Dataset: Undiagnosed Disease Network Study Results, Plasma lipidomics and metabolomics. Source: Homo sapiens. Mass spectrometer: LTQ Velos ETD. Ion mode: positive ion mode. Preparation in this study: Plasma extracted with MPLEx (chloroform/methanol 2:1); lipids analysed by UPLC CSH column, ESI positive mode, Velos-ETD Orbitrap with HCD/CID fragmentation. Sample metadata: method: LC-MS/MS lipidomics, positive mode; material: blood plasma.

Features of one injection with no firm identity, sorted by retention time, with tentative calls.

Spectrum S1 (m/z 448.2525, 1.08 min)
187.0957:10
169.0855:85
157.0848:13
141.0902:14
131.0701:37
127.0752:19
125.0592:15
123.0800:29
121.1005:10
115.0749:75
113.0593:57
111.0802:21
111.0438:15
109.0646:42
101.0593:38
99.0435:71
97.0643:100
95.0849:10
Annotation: Tentative composition C21H38NO9+.
Peaks:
95.0849 C7H11+
97.0643 C6H9O+
99.0435 C5H7O2+
101.0593 C5H9O2+
109.0646 C7H9O+
111.0438 C6H7O2+
111.0802 C7H11O+
113.0593 C6H9O2+
115.0749 C6H11O2+
121.1005 C9H13+
123.0800 C8H11O+
125.0592 C7H9O2+
127.0752 C7H11O2+
131.0701 C6H11O3+
141.0902 C8H13O2+
157.0848 C8H13O3+
169.0855 C9H13O3+
187.0957 C9H15O4+

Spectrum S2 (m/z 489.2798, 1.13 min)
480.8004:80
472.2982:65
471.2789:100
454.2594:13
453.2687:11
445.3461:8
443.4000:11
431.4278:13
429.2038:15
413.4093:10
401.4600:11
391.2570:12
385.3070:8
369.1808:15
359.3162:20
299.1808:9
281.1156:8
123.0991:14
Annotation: Tentative composition C26H42NaO7+. Some main peaks are unassigned, so the spectrum may be mixed.

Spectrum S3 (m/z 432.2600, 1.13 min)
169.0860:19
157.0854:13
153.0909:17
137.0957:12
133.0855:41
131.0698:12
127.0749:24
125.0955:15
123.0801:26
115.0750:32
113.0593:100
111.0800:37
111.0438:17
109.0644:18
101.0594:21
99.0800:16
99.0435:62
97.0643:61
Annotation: By mass alone: 169.0860 C9H13O3+, 157.0854 C8H13O3+, 153.0909 C9H13O2+, 137.0957 C9H13O+, 133.0855 C6H13O3+, 131.0698 C6H11O3+, 127.0749 C7H11O2+, 125.0955 C8H13O+, 123.0801 C8H11O+, 115.0750 C6H11O2+, 113.0593 C6H9O2+, 111.0800 C7H11O+, 111.0438 C6H7O2+, 109.0644 C7H9O+, 101.0594 C5H9O2+, 99.0800 C6H11O+, 99.0435 C5H7O2+, 97.0643 C6H9O+.
